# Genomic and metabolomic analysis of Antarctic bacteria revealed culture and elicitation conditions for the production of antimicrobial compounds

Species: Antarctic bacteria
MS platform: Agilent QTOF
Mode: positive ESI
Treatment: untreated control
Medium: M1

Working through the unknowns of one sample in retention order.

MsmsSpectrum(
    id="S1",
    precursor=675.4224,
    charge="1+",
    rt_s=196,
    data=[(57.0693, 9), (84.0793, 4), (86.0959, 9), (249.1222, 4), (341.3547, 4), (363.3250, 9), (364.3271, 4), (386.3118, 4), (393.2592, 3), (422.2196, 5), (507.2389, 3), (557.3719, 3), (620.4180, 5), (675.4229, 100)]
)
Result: Fragments with one fitting formula: 86.0959 C5H12N+, 84.0793 C5H10N+, 57.0693 C4H9+. Commonly read as 86.0959 (leucine or isoleucine immonium), 84.0793 (lysine or pipecolate immonium), though other structures fit.

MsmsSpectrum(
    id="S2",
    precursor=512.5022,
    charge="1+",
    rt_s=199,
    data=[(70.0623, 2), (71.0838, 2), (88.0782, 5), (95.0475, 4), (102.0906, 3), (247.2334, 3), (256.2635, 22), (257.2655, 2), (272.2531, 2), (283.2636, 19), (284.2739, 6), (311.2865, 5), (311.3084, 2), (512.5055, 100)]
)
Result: Ion formula probably C32H66NO3+. This scan alone may not settle the call. (p = 0.79).
Peaks:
512.5055: C32H66NO3+ precursor
283.2636: C18H35O2+
256.2635: C16H34NO+
102.0906: C5H12NO+
95.0475: C6H7O+
71.0838: C5H11+

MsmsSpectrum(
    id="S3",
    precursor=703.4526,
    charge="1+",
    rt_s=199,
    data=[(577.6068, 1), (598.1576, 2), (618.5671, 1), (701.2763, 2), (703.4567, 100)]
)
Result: Ion formula probably C42H64NaO7+. This scan alone may not settle the call.

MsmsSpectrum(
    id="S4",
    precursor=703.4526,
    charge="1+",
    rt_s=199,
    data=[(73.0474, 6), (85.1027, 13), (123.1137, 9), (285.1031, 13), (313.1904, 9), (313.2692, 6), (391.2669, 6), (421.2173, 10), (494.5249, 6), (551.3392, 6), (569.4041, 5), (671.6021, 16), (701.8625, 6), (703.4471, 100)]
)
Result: Ion formula probably C42H64NaO7+. This scan alone may not settle the call.

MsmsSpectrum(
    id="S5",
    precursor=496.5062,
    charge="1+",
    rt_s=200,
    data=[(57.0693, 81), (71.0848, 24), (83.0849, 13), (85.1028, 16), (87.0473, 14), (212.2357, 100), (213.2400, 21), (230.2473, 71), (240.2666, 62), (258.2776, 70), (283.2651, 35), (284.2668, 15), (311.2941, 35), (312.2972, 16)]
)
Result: Ion formula probably C32H66NO2+. (p = 0.64).
Peaks:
311.2941: C20H39O2+
283.2651: C18H35O2+
258.2776: C16H36NO+
240.2666: C16H34N+
230.2473: C14H32NO+
212.2357: C14H30N+
83.0849: C6H11+
71.0848: C5H11+
57.0693: C4H9+

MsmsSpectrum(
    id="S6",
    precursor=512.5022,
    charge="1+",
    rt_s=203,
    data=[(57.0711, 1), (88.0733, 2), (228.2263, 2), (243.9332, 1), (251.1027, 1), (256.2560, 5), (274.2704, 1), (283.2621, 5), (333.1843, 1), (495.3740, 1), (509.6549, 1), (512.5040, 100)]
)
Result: Ion formula probably C32H66NO3+. This scan alone may not settle the call.

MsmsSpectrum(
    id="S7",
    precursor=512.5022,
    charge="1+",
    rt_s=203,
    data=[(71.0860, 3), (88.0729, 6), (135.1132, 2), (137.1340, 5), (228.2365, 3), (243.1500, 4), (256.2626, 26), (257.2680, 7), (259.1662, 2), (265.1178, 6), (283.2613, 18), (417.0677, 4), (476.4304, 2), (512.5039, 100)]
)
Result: Ion formula probably C32H66NO3+. (p = 0.85).
Peaks:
512.5039: C32H66NO3+ precursor
283.2613: C18H35O2+
256.2626: C16H34NO+
71.0860: C5H11+

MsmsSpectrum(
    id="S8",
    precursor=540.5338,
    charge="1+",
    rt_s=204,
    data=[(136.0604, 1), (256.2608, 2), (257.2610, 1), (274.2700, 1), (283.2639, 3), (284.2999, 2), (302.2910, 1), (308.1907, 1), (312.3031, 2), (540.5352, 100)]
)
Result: Ion formula probably C34H70NO3+.

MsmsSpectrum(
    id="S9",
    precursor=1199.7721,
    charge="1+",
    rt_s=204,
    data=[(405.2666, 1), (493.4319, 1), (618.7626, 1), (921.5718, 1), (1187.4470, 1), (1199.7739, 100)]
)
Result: Ion formula probably C73H108NaO12+. This scan alone may not settle the call.

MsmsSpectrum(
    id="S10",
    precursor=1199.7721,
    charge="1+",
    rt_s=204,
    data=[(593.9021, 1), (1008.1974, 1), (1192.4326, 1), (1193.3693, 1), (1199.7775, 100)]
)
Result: Ion formula probably C73H108NaO12+. This scan alone may not settle the call.

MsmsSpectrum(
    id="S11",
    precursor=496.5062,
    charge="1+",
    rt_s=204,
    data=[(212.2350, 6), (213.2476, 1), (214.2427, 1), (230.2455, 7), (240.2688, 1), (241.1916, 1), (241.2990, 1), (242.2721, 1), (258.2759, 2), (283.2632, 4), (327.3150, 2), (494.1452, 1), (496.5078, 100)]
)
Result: Ion C32H66NO2+, likely [M+H]+ of C32H65NO2; structure open. Class: Fatty Acyls. This scan alone may not settle the call. (p = 0.81).
Peaks:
496.5078: C32H66NO2+ precursor
283.2632: C18H35O2+
258.2759: C16H36NO+
240.2688: C16H34N+
230.2455: C14H32NO+
212.2350: C14H30N+

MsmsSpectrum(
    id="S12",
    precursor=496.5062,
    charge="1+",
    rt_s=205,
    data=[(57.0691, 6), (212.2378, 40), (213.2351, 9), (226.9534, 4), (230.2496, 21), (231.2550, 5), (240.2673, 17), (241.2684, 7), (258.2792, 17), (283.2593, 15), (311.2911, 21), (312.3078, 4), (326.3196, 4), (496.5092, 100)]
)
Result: Ion C32H66NO2+, likely [M+H]+ of C32H65NO2; structure open. Class: Fatty Acyls. (p = 0.84).
Peaks:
496.5092: C32H66NO2+ precursor
311.2911: C20H39O2+
283.2593: C18H35O2+
258.2792: C16H36NO+
240.2673: C16H34N+
212.2378: C14H30N+
57.0691: C4H9+

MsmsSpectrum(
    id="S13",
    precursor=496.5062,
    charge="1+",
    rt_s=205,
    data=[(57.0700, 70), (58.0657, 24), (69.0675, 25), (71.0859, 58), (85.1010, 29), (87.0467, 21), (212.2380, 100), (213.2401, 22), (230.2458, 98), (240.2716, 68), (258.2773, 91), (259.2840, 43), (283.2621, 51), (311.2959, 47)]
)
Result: Ion formula probably C32H66NO2+. (p = 0.51).
Peaks:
311.2959: C20H39O2+
283.2621: C18H35O2+
258.2773: C16H36NO+
230.2458: C14H32NO+
212.2380: C14H30N+
85.1010: C6H13+
71.0859: C5H11+
58.0657: C3H8N+
57.0700: C4H9+

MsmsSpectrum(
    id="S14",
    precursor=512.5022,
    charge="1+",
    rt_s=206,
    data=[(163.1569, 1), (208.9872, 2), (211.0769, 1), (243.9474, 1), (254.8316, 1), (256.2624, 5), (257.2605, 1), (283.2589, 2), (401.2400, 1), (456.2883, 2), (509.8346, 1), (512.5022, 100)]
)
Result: Ion formula probably C32H66NO3+.

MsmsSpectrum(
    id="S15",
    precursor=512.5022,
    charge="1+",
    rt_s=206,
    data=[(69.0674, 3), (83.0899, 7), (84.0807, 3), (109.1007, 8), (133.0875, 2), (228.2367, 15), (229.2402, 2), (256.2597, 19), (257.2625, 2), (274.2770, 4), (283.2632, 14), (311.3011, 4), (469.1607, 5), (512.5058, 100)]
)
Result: Ion formula probably C32H66NO3+. This scan alone may not settle the call.

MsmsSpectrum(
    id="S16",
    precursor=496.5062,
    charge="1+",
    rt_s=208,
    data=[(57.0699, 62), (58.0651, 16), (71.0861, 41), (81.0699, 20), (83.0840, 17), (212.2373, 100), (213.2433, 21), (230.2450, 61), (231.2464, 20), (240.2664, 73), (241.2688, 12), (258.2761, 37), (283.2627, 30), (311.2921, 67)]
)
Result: Ion C32H66NO2+, likely [M+H]+ of C32H65NO2; structure open. Class: Fatty Acyls. This scan alone may not settle the call. (p = 0.81).
Peaks:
311.2921: C20H39O2+
283.2627: C18H35O2+
258.2761: C16H36NO+
240.2664: C16H34N+
230.2450: C14H32NO+
212.2373: C14H30N+
83.0840: C6H11+
81.0699: C6H9+
71.0861: C5H11+
58.0651: C3H8N+
57.0699: C4H9+

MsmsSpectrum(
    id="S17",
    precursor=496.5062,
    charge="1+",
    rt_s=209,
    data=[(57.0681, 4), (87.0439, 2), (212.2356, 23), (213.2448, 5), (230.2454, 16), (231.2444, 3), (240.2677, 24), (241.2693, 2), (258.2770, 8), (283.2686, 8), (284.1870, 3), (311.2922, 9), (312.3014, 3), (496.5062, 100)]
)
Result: Ion C32H66NO2+, likely [M+H]+ of C32H65NO2; structure open. Class: Fatty Acyls. (p = 0.84).
Peaks:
496.5062: C32H66NO2+ precursor
311.2922: C20H39O2+
258.2770: C16H36NO+
240.2677: C16H34N+
230.2454: C14H32NO+
212.2356: C14H30N+
87.0439: C4H7O2+
57.0681: C4H9+

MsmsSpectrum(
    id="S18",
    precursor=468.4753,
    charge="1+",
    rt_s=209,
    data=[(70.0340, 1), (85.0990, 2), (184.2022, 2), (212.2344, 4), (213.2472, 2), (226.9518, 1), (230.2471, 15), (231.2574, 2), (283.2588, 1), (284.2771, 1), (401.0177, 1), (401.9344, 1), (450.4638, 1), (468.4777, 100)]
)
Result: Ion C30H62NO2+, likely [M+H]+ of C30H61NO2; structure open. Class: Fatty Acyls. This scan alone may not settle the call. (p = 0.91).
Peaks:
468.4777: C30H62NO2+ precursor
450.4638: C30H60NO+
230.2471: C14H32NO+
212.2344: C14H30N+

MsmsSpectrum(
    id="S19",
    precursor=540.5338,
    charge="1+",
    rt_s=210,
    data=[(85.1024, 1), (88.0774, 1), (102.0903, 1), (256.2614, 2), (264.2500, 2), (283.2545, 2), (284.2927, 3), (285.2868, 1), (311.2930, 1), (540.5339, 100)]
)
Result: Ion formula probably C34H70NO3+. (p = 0.73).
Structure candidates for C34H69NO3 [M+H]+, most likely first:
2-[dodecyl(2-hydroxyethyl)amino]ethyl octadecanoate, CCCCCCCCCCCCCCCCCC(=O)OCCN(CCO)CCCCCCCCCCCC, p=0.08
N-[(2S,3S,5S)-3,5-dihydroxyoctadecan-2-yl]hexadecanamide, CCCCCCCCCCCCCCCC(=O)NC(C)C(O)CC(O)CCCCCCCCCCCCC, p=0.04
not listed, p=0.88
Peaks:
540.5339: C34H70NO3+ precursor
311.2930: C20H39O2+
284.2927: C18H38NO+
256.2614: C16H34NO+
102.0903: C5H12NO+
85.1024: C6H13+

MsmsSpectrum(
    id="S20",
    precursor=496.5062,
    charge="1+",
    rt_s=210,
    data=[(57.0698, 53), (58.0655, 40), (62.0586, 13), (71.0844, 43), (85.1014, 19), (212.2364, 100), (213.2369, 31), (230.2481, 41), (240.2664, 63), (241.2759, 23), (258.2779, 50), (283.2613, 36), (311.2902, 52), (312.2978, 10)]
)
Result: Ion C32H66NO2+, likely [M+H]+ of C32H65NO2; structure open. Class: Fatty Acyls. This scan alone may not settle the call. (p = 0.81).
Peaks:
283.2613: C18H35O2+
258.2779: C16H36NO+
240.2664: C16H34N+
230.2481: C14H32NO+
212.2364: C14H30N+
85.1014: C6H13+
71.0844: C5H11+
62.0586: C2H8NO+
58.0655: C3H8N+
57.0698: C4H9+

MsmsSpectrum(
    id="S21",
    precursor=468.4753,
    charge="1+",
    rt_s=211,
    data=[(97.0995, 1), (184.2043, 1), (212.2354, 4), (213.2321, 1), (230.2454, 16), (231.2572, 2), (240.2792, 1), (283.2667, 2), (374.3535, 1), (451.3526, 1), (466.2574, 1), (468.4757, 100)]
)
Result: Ion C30H62NO2+, likely [M+H]+ of C30H61NO2; structure open. Class: Fatty Acyls. (p = 0.88).
Peaks:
468.4757: C30H62NO2+ precursor
230.2454: C14H32NO+
212.2354: C14H30N+
184.2043: C12H26N+
97.0995: C7H13+

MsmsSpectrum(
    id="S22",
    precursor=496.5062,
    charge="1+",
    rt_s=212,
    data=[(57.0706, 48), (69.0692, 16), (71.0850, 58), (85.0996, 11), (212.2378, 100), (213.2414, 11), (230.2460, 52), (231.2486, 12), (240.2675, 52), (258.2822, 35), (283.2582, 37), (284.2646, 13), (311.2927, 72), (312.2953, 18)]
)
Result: Ion C32H66NO2+, likely [M+H]+ of C32H65NO2; structure open. Class: Fatty Acyls. This scan alone may not settle the call. (p = 0.81).
Peaks:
311.2927: C20H39O2+
240.2675: C16H34N+
230.2460: C14H32NO+
212.2378: C14H30N+
85.0996: C6H13+
71.0850: C5H11+
69.0692: C5H9+
57.0706: C4H9+

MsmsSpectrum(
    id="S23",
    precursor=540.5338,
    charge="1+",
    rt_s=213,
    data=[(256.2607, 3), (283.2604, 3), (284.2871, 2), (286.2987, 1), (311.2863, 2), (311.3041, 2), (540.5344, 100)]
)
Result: The ion is C34H70NO3+. This scan alone may not settle the call.

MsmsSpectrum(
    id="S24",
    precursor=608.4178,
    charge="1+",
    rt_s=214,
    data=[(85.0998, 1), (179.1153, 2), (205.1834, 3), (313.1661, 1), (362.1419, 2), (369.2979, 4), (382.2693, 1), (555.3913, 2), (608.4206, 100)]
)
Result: Ion formula probably C36H60NNaO3P+. Another ion of the same compound would help confirm this.

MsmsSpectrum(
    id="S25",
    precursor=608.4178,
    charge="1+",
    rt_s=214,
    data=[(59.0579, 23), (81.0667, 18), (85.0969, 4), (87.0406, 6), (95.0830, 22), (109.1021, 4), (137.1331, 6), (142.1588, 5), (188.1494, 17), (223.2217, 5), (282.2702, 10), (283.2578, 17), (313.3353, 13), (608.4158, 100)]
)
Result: Ion formula probably C36H60NNaO3P+. Another ion of the same compound would help confirm this.

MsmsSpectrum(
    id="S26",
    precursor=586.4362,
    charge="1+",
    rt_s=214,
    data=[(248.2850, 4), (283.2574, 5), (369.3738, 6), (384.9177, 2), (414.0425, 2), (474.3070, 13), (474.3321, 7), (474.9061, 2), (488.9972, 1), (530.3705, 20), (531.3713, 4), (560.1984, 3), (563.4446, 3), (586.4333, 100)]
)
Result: Ion formula probably C36H61NO3P+. This scan alone may not settle the call.

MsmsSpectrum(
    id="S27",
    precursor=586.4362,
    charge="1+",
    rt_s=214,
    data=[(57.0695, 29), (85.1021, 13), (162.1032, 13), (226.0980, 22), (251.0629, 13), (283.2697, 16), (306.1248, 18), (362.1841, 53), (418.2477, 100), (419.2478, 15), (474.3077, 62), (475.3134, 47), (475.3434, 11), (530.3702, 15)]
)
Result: Ion C36H61NO3P+, likely [M+H]+ of C36H60NO3P; structure open. Class: Benzene and substituted derivatives. (p = 0.79).
Structure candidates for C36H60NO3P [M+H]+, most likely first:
CCCCN(CCCC)P(=O)(Oc1ccc(C(C)(C)C)cc1C(C)(C)C)Oc1ccc(C(C)(C)C)cc1C(C)(C)C (in silico), p=0.11
CC(C)(C)c1cc(C(C)(C)C)c(OP(N)(=O)Oc2c(C(C)(C)C)cc(C(C)(C)C)cc2C(C)(C)C)c(C(C)(C)C)c1 (in silico), p=0.03
not listed, p=0.86
Peaks:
530.3702: C32H53NO3P+
474.3077: C28H45NO3P+
418.2477: C24H37NO3P+
362.1841: C20H29NO3P+
85.1021: C6H13+
57.0695: C4H9+

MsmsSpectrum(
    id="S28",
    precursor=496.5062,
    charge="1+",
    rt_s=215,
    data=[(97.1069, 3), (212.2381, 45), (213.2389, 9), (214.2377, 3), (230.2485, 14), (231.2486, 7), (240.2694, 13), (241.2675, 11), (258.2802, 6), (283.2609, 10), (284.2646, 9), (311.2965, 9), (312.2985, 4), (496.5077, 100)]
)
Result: Ion formula probably C32H66NO2+. This scan alone may not settle the call. (p = 0.80).
Peaks:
496.5077: C32H66NO2+ precursor
311.2965: C20H39O2+
283.2609: C18H35O2+
258.2802: C16H36NO+
240.2694: C16H34N+
230.2485: C14H32NO+
212.2381: C14H30N+

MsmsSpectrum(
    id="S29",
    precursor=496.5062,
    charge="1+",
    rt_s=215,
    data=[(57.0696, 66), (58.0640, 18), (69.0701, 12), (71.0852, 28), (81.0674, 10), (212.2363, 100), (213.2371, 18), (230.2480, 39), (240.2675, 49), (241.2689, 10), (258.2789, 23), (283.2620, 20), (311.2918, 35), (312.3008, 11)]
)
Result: Ion formula probably C32H66NO2+. (p = 0.64).
Peaks:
311.2918: C20H39O2+
283.2620: C18H35O2+
258.2789: C16H36NO+
240.2675: C16H34N+
230.2480: C14H32NO+
212.2363: C14H30N+
71.0852: C5H11+
69.0701: C5H9+
58.0640: C3H8N+
57.0696: C4H9+
